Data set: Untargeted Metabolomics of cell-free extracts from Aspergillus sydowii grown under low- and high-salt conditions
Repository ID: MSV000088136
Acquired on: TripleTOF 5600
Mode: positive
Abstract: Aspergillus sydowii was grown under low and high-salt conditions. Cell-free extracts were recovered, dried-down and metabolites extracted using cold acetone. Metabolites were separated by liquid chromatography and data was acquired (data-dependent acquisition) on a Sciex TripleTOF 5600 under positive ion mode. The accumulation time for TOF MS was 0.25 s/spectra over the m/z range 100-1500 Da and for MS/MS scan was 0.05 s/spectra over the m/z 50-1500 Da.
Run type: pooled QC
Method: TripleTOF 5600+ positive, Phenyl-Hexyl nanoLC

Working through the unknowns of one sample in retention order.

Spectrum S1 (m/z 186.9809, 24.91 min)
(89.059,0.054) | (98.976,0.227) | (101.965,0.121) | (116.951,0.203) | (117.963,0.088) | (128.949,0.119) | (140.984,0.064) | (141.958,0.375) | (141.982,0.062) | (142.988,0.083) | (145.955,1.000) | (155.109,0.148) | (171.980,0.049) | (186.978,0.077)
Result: Reads as inorganic or metal-containing ion. Estimated probability 0.80.

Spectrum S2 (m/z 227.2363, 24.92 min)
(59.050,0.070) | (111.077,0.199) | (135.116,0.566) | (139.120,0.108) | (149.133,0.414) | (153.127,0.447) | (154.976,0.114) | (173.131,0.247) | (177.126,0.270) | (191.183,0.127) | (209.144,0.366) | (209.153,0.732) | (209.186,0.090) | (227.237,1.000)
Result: Tentative composition C15H31O+. A better scan would help confirm this.

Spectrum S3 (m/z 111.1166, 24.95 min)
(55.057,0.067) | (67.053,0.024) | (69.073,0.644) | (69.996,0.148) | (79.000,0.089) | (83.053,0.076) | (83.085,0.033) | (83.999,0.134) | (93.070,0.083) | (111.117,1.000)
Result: Tentative composition C8H15+. Possibly formed in the source.

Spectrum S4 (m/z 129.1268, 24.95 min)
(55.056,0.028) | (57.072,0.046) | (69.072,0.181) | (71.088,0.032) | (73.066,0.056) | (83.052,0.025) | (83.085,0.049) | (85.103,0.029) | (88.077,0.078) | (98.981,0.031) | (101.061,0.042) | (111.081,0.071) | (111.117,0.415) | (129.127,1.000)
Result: Tentative composition C8H17O+. Estimated probability 0.88.
Annotated peaks: m/z 69.072 C5H9+ (C3H8O lost) | m/z 73.066 C4H9O+ (C4H8 lost) | m/z 83.085 C6H11+ (C2H6O lost) | m/z 85.103 C6H13+ (C2H4O lost) | m/z 111.117 C8H15+ (H2O lost) | m/z 129.127 C8H17O+ (precursor)

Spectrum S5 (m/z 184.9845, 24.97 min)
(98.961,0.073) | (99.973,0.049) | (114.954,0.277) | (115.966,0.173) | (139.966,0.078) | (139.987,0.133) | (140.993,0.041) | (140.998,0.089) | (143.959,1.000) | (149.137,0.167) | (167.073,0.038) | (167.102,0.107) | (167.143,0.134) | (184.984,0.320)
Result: Reads as inorganic or metal-containing ion. Estimated probability 0.80.

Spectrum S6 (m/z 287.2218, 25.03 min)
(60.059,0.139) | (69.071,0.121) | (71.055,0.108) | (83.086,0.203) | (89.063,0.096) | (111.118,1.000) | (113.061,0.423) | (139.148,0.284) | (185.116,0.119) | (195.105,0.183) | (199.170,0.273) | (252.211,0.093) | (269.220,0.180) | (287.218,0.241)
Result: Tentatively 2,2,4-Trimethyl-1,3-pentadienol diisobutyrate, CC(C)C(=O)OCC(C)(C)C(OC(=O)C(C)C)C(C)C (C16H30O4, [M+H]+). Estimated probability 0.57.
Annotated peaks: m/z 69.071 C5H9+ | m/z 83.086 C6H11+ | m/z 111.118 C8H15+ | m/z 113.061 C6H9O2+ | m/z 139.148 C10H19+ | m/z 185.116 C10H17O3+ | m/z 199.170 C12H23O2+ (C4H8O2 lost)
Ranked candidates for C16H30O4 [M+H]+: 57% 2,2,4-Trimethyl-1,3-pentadienol diisobutyrate, CC(C)C(=O)OCC(C)(C)C(OC(=O)C(C)C)C(C)C | 3% 2,4,4-trimethylpentane-1,3-diyl bis(2-methylpropanoate), CC(C)C(=O)OCC(C)C(OC(=O)C(C)C)C(C)(C)C | 40% none of these

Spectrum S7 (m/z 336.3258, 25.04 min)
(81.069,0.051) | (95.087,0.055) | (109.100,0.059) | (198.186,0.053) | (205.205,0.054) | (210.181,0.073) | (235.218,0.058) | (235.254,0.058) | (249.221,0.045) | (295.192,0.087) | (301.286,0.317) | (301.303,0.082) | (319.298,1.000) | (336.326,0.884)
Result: Tentative composition C22H42NO+. A better scan would help confirm this. Estimated probability 0.82.
Annotated peaks: m/z 81.069 C6H9+ | m/z 95.087 C7H11+ | m/z 109.100 C8H13+ | m/z 198.186 C12H24NO+ | m/z 249.221 C17H29O+ (C5H13N lost) | m/z 319.298 C22H39O+ (NH3 lost) | m/z 336.326 C22H42NO+ (precursor)

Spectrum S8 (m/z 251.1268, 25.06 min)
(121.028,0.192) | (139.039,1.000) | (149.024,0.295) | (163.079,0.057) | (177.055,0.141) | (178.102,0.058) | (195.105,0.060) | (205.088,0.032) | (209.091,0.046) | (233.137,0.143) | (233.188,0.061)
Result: Formula candidates: C14H19O4+ 0.91. Top candidate: [M+H]+ of C14H18O4. Under C14H19O4+: main product ions: 177.055 C10H9O3+, 149.024 C8H5O3+, 139.039 C7H7O3+, 121.028 C7H5O2+.

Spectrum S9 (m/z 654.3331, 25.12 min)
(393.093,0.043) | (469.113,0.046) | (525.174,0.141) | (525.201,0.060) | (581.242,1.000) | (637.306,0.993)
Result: Tentatively CC(C)(C)c1ccc(OP2(=O)OCC3(CO2)COP(=O)(Oc2ccc(C(C)(C)C)cc2C(C)(C)C)OC3)c(C(C)(C)C)c1 (C33H50O8P2, [M+NH4]+). Estimated probability 0.62.
Annotated peaks: m/z 581.242 C29H43O8P2+ (C4H11N lost) | m/z 637.306 C33H51O8P2+ (NH3 lost)
Ranked candidates for C33H50O8P2 [M+NH4]+: 62% CC(C)(C)c1ccc(OP2(=O)OCC3(CO2)COP(=O)(Oc2ccc(C(C)(C)C)cc2C(C)(C)C)OC3)c(C(C)(C)C)c1 | 38% none of these

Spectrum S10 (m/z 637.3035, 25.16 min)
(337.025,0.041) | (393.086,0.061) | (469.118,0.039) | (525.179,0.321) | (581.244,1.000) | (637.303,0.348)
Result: Tentative composition C33H51O8P2+. This ion alone may not settle the call. Estimated probability 0.76.
Annotated peaks: m/z 393.086 C15H23O8P2+ | m/z 525.179 C25H35O8P2+ | m/z 581.244 C29H43O8P2+ (C4H8 lost) | m/z 637.303 C33H51O8P2+ (precursor)

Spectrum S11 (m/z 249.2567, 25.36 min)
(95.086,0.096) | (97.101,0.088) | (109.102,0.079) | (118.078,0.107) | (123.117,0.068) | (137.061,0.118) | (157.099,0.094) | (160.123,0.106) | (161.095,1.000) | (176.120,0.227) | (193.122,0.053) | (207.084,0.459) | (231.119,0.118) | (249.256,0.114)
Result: Tentative composition C18H33+. This ion alone may not settle the call.

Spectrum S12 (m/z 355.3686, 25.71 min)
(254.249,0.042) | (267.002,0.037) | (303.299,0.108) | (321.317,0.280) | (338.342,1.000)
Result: A weak lead: FA 22:1 amide, C22H43NO, [M+NH4]+. This ion alone may not settle the call. Estimated probability 0.57.
Annotated peaks: m/z 254.249 C16H32NO+ | m/z 338.342 C22H44NO+ (NH3 lost)

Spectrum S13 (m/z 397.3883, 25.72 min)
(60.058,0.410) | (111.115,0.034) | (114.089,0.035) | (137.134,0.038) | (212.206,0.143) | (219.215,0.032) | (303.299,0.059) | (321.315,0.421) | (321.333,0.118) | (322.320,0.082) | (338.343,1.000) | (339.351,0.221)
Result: Formula candidates: C23H49N4O+ 0.48.

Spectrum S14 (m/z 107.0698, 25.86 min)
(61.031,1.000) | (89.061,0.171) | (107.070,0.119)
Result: Likely formula C4H10O3 ([M+H]+, ion C4H11O3+). Some main peaks are unassigned, so the spectrum may be mixed.

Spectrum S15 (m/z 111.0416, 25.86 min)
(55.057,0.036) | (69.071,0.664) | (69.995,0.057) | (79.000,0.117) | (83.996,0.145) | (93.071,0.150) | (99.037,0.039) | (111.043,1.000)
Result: Not annotated.

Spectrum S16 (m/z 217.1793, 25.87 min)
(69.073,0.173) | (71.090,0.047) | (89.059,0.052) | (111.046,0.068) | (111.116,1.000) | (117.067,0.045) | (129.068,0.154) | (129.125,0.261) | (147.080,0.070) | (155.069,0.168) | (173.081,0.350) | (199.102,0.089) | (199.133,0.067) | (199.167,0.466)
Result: Tentative composition C12H25O3+. This ion alone may not settle the call.

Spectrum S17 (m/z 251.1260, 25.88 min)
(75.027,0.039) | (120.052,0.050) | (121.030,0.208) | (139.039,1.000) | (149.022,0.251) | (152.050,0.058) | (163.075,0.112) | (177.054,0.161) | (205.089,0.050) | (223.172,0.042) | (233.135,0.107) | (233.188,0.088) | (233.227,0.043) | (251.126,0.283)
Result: Formula candidates: C14H19O4+ 0.41.

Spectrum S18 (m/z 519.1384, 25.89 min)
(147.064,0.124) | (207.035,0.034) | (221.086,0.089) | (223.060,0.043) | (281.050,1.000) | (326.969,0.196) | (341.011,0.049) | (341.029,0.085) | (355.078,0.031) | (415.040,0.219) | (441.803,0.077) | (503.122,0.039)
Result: Reads as siloxane background ion. Estimated probability 0.95.

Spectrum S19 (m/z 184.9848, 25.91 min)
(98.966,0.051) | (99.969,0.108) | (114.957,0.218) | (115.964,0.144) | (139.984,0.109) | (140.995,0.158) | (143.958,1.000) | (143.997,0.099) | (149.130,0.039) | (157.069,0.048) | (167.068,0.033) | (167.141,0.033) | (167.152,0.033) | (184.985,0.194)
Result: Reads as inorganic or metal-containing ion. Estimated probability 0.80.

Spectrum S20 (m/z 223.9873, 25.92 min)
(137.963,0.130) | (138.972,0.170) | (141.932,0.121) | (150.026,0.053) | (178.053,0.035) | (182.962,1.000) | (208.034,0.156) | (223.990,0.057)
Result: Reads as inorganic or metal-containing ion. Estimated probability 0.80.

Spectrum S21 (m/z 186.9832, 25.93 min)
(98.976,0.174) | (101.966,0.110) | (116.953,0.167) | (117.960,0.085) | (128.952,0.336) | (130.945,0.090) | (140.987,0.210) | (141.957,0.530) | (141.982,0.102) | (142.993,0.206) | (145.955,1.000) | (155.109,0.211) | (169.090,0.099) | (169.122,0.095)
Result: Reads as inorganic or metal-containing ion. Estimated probability 0.80.

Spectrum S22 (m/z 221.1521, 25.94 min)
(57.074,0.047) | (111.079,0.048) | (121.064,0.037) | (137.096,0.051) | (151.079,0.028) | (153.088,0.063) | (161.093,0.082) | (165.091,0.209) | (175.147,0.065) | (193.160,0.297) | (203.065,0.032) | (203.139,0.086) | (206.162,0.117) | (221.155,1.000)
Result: Tentative composition C14H21O2+. A better scan would help confirm this. Estimated probability 0.80.
Annotated peaks: m/z 121.064 C8H9O+ | m/z 137.096 C9H13O+ (C5H8O lost) | m/z 165.091 C10H13O2+ (C4H8 lost) | m/z 175.147 C13H19+ (CH2O2 lost) | m/z 193.160 C13H21O+ (CO lost) | m/z 221.155 C14H21O2+ (precursor)

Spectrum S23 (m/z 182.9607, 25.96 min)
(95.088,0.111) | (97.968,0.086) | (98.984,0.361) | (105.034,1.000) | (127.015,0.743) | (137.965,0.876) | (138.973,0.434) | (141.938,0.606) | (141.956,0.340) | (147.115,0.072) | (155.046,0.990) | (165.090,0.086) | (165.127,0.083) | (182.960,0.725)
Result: Mass differences fit CO2 to 138.973.

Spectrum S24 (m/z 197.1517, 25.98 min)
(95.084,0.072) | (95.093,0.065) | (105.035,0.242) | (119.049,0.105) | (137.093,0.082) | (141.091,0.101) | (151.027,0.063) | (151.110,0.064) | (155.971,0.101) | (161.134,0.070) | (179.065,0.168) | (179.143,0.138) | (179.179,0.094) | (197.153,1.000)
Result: Tentative composition C12H21O2+.

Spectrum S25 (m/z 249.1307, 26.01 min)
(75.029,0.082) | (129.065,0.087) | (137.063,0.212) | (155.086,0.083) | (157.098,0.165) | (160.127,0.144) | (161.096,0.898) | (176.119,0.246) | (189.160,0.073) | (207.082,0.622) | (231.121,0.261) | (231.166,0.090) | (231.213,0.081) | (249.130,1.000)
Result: Mass differences fit H2O to 231.121. Formula candidates: C15H21OS+ 0.80. Under C15H21OS+: assigned ions: 231.121 C15H19S+, 207.082 C12H15OS+, 161.096 C11H13O+, 155.086 C12H11+.

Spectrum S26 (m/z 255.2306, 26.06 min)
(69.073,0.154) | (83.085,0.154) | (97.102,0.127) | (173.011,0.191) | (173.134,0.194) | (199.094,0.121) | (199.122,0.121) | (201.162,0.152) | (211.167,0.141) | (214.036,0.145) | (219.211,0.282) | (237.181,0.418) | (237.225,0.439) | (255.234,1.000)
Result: Ion formula C16H31O2+; adduct and structure open.

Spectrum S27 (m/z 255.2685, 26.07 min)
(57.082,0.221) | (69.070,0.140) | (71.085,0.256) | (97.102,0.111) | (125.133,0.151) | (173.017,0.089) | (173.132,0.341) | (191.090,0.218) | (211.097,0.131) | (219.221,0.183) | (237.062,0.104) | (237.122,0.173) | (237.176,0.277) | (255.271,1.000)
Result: Small ions: 125.133 C9H17+, 97.102 C7H13+, 71.085 C5H11+, 69.070 C5H9+.

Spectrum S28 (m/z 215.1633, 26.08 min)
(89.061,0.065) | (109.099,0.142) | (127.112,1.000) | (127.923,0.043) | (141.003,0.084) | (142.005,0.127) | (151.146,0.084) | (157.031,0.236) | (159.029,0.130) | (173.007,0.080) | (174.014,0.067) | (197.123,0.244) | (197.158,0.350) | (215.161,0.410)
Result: Tentative composition C12H23O3+.

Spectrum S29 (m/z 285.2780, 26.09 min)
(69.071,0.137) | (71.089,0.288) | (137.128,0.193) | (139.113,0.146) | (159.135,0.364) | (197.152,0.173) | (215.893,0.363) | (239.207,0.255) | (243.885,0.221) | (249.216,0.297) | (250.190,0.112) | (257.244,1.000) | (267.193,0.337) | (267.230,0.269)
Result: Small ions: 69.071 C5H9+.
